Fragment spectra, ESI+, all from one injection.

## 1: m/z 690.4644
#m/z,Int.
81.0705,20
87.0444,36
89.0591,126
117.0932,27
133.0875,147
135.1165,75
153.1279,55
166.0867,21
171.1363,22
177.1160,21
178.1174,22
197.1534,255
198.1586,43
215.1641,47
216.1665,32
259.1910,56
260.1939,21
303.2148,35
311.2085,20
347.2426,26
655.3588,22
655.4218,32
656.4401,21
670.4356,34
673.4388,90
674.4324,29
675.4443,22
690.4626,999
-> Mass differences fit NH3 to 673.4388. Low-mass fragments fit 166.0867 C9H12NO2+, 135.1165 C10H15+, 89.0591 C4H9O2+, 87.0444 C4H7O2+. Commonly read as 89.0591 (polyethylene glycol unit), though other structures fit. Eluted at 4.3 min.

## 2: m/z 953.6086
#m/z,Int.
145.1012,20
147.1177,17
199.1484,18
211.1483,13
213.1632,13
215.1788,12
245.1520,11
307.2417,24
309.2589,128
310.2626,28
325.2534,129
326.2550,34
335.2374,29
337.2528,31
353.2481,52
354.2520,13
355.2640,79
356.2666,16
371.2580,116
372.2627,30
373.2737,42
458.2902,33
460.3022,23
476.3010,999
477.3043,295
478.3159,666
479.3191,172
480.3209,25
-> Tentative composition C52H86N2NaO12+. A better scan would help confirm this. Eluted at 4.3 min.
Peak assignments: 353.2481 C24H33O2+ | 355.2640 C24H35O2+ | 371.2580 C24H35O3+ | 373.2737 C24H37O3+ | 476.3010 C27H42NO6+ | 478.3159 C27H44NO6+
Chance of each structure for C26H43NO6 [2M+Na]+: 0.30 glycocholic acid, CC(CCC(=O)NCC(=O)O)C1CCC2C3C(O)CC4CC(O)CCC4(C)C3CC(O)C12C | 0.70 something else

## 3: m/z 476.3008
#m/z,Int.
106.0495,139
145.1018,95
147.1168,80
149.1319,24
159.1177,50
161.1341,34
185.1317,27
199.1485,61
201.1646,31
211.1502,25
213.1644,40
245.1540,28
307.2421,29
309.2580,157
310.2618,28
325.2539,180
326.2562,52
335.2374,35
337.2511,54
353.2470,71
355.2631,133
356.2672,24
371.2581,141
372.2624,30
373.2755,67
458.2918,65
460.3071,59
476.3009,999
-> Likely formula C27H41NO6 ([M+H]+, ion C27H42NO6+). Likely class: Steroids and steroid derivatives. Eluted at 4.3 min.
Peak assignments: 106.0495 C3H8NO3+ | 145.1018 C11H13+ | 147.1168 C11H15+ | 149.1319 C11H17+ | 185.1317 C14H17+ | 199.1485 C15H19+ | 213.1644 C16H21+ | 245.1540 C16H21O2+ | 307.2421 C23H31+ | 309.2580 C23H33+ | 335.2374 C24H31O+ | 337.2511 C24H33O+ | 353.2470 C24H33O2+ | 355.2631 C24H35O2+ | 371.2581 C24H35O3+ | 476.3009 precursor

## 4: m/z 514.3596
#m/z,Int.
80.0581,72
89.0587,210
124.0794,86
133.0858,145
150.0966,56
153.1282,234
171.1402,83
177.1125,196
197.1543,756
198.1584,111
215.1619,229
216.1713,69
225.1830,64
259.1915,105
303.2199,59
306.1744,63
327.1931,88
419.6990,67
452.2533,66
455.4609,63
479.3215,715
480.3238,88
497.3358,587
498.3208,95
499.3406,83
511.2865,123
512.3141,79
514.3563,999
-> Tentative composition C24H52NO10+. This spectrum alone may not be enough to confirm it. Eluted at 4.2 min.
Peak assignments: 89.0587 C4H9O2+ | 133.0858 C6H13O3+ | 153.1282 C10H17O+ | 177.1125 C8H17O4+ | 197.1543 C12H21O2+ | 479.3215 C24H47O9+ | 514.3563 precursor
Chance of each structure for C24H48O10 [M+NH4]+: 0.26 CCCCCCCC(=O)OCCOCCOCCOCCOCCOCCOCCOCCO | 0.74 something else

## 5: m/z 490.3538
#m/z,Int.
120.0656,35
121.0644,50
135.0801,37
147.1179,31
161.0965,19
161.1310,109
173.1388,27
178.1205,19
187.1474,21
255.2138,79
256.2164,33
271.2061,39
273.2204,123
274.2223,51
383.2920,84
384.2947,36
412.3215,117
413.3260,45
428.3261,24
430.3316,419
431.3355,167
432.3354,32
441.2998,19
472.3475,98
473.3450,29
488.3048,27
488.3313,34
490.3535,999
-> Likely formula C29H47NO5 ([M+H]+, ion C29H48NO5+). Likely class: Steroids and steroid derivatives. A better scan would help confirm this. Eluted at 4.4 min.
Peak assignments: 120.0656 C4H10NO3+ | 121.0644 C8H9O+ | 135.0801 C9H11O+ | 161.0965 C11H13O+ | 187.1474 C14H19+ | 271.2061 C19H27O+ | 273.2204 C19H29O+ | 412.3215 C27H42NO2+ | 430.3316 C27H44NO3+ | 441.2998 C28H41O4+ | 490.3535 precursor

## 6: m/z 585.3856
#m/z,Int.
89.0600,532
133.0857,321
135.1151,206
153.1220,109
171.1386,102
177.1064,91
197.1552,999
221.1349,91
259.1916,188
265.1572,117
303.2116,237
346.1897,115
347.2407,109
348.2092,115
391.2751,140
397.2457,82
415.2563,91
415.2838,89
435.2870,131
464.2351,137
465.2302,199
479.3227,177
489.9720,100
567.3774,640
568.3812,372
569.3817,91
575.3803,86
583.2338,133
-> Low-mass fragments fit 133.0857 C6H13O3+, 89.0600 C4H9O2+. Commonly read as 133.0857 (polyethylene glycol unit), 89.0600 (polyethylene glycol unit), though other structures fit. Eluted at 4.3 min.

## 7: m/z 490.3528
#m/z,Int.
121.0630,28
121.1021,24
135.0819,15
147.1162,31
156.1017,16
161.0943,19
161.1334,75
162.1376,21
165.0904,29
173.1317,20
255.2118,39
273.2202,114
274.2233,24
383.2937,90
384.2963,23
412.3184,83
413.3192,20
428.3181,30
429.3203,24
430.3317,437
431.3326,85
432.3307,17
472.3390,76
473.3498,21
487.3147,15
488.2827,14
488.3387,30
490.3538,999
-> Likely formula C29H47NO5 ([M+H]+, ion C29H48NO5+). Likely class: Steroids and steroid derivatives. A better scan would help confirm this. Eluted at 4.2 min.
Peak assignments: 147.1162 C11H15+ | 165.0904 C10H13O2+ | 173.1317 C13H17+ | 273.2202 C19H29O+ | 383.2937 C26H39O2+ | 430.3317 C27H44NO3+ | 490.3538 precursor

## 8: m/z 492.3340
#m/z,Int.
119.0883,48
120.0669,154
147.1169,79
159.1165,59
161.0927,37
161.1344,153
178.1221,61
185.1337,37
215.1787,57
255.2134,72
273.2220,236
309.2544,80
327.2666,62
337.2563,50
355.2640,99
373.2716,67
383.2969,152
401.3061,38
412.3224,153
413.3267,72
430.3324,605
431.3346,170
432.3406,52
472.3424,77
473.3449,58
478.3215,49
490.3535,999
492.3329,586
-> Tentative composition C28H46NO6+. A better scan would help confirm this. Eluted at 4.3 min.

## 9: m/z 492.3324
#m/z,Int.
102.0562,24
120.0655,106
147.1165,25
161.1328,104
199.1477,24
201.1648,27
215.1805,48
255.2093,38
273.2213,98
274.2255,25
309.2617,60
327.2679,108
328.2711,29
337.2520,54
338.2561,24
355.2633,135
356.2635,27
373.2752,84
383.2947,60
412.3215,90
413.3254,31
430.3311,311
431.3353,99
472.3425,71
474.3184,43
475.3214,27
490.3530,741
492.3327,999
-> Tentative composition C28H46NO6+. A better scan would help confirm this. Eluted at 4.2 min.
Peak assignments: 120.0655 C4H10NO3+ | 161.1328 C12H17+ | 273.2213 C19H29O+ | 327.2679 C23H35O+ | 355.2633 C24H35O2+ | 373.2752 C27H35N+• | 383.2947 C26H39O2+ | 412.3215 C27H42NO2+ | 430.3311 C27H44NO3+ | 492.3327 precursor

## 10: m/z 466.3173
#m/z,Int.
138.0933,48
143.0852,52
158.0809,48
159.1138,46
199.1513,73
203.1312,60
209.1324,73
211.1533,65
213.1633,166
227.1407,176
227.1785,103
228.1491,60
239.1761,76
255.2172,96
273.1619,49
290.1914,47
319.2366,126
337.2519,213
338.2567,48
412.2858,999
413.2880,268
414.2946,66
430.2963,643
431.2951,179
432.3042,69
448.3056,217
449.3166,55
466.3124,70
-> Likely glycocholic acid, CC(CCC(=O)NCC(=O)O)C1CCC2C3C(O)CC4CC(O)CCC4(C)C3CC(O)C12C (C26H43NO6, [M+H]+). Eluted at 4.2 min.

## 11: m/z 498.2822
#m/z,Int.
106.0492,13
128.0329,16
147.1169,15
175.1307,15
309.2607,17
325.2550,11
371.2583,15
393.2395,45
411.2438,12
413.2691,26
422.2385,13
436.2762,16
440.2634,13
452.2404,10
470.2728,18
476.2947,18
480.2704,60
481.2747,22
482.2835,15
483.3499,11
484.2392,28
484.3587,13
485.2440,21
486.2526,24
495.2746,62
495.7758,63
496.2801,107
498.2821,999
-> Tentative composition C27H41NNaO6+. Eluted at 4.3 min.

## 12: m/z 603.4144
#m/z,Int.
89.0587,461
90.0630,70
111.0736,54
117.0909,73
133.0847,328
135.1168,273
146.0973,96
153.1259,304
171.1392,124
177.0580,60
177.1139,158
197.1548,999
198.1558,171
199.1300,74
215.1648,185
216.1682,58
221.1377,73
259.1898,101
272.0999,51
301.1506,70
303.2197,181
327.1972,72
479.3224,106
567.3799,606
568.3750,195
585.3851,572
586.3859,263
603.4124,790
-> Mass differences fit H2O + NH3 to 568.3750. Low-mass fragments fit 135.1168 C10H15+, 117.0909 C6H13O2+. Eluted at 4.3 min.

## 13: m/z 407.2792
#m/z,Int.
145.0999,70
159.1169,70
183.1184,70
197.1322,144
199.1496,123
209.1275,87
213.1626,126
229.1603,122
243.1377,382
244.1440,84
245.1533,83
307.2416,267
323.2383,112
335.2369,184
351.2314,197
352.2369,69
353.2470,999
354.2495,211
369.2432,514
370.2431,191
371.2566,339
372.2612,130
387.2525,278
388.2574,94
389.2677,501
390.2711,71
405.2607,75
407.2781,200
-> Tentatively 3-alpha-7-beta-12-keto, CC(CCC(=O)O)C1CCC2C3C(O)CC4CC(O)CCC4(C)C3CC(=O)C12C (C24H38O5, [M+H]+). Likely class: Steroids and steroid derivatives. Eluted at 4.4 min.
Peak assignments: 159.1169 C12H15+ | 197.1322 C15H17+ | 213.1626 C16H21+ | 245.1533 C16H21O2+ | 307.2416 C23H31+ | 335.2369 C24H31O+ | 353.2470 C24H33O2+ | 371.2566 C24H35O3+ | 389.2677 C24H37O4+ | 407.2781 precursor
Chance of each structure for C24H38O5 [M+H]+: 0.56 3-alpha-7-beta-12-keto, CC(CCC(=O)O)C1CCC2C3C(O)CC4CC(O)CCC4(C)C3CC(=O)C12C | 0.05 3alpha,12beta-Dihydroxy-11-oxo-5beta-cholan-24-oic Acid, CC(CCC(=O)O)C1CCC2C3CCC4CC(O)CCC4(C)C3C(=O)C(O)C12C | 0.04 CC(CCC(=O)O)C1CC(=O)C2C3CCC4CC(O)CCC4(C)C3CC(O)C12C | 0.35 something else

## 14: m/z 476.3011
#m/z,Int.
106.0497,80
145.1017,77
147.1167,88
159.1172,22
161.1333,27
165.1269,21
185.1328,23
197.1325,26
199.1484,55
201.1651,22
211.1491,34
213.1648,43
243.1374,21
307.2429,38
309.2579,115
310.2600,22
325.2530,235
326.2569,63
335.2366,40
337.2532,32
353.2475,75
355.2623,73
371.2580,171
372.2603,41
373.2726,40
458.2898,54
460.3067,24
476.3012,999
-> Likely formula C27H41NO6 ([M+H]+, ion C27H42NO6+). Likely class: Steroids and steroid derivatives. Eluted at 4.3 min.
Peak assignments: 106.0497 C3H8NO3+ | 145.1017 C11H13+ | 147.1167 C11H15+ | 159.1172 C12H15+ | 165.1269 C11H17O+ | 185.1328 C14H17+ | 197.1325 C15H17+ | 199.1484 C15H19+ | 243.1374 C16H19O2+ | 309.2579 C23H33+ | 325.2530 C23H33O+ | 335.2366 C24H31O+ | 337.2532 C24H33O+ | 353.2475 C24H33O2+ | 355.2623 C24H35O2+ | 371.2580 C24H35O3+ | 373.2726 C24H37O3+ | 458.2898 C27H40NO5+ | 476.3012 precursor

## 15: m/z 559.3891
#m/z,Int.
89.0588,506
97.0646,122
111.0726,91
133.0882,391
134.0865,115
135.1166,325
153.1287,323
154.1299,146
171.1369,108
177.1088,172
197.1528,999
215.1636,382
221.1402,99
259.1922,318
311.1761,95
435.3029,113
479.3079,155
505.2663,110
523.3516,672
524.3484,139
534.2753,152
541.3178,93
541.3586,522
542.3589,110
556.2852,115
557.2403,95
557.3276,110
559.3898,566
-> Low-mass fragments fit 135.1166 C10H15+, 97.0646 C6H9O+. Eluted at 4.3 min.

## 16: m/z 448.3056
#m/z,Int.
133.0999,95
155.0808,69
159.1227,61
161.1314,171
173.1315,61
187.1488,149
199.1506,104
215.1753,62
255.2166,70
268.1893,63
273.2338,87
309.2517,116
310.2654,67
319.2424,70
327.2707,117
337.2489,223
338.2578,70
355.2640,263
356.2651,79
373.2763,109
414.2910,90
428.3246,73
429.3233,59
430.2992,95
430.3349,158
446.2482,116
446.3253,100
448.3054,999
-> Composition C26H42NO5+; not identified further. Eluted at 4.3 min.

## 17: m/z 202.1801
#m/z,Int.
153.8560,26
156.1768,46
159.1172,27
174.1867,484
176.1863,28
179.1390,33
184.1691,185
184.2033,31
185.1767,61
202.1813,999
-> Composition C11H24NO2+; not identified further. A better scan would help confirm this. Eluted at 4.4 min.

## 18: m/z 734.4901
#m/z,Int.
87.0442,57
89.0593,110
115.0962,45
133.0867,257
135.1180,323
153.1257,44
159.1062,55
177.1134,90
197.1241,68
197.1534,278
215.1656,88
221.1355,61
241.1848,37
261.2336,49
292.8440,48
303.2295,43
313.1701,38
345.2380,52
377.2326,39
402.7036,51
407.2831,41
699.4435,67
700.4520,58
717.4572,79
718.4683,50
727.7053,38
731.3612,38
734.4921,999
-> Low-mass fragments fit 89.0593 C4H9O2+, 87.0442 C4H7O2+. Commonly read as 89.0593 (polyethylene glycol unit), though other structures fit. Eluted at 4.4 min.

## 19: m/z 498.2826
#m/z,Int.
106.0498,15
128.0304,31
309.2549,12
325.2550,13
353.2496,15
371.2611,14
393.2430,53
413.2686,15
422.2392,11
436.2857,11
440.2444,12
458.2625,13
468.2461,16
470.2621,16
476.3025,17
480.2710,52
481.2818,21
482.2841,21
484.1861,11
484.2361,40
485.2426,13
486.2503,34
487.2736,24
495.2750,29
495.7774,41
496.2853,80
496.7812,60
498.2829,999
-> Likely formula C27H41NO6 ([M+Na]+, ion C27H41NNaO6+). Eluted at 4.3 min.

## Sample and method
Organism or sample type: Homo sapiens
Mass spectrometer: maXis impact HD
Preparation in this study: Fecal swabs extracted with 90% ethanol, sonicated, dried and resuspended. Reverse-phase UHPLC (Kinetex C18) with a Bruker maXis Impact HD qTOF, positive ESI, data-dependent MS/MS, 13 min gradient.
Material: stool (fecal swab)
Extract: 90% ethanol-water
Method: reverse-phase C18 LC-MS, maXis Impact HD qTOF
Project: American Gut Phase 1 - Metabolomics
Keywords: human, stool, fecal, metabolome
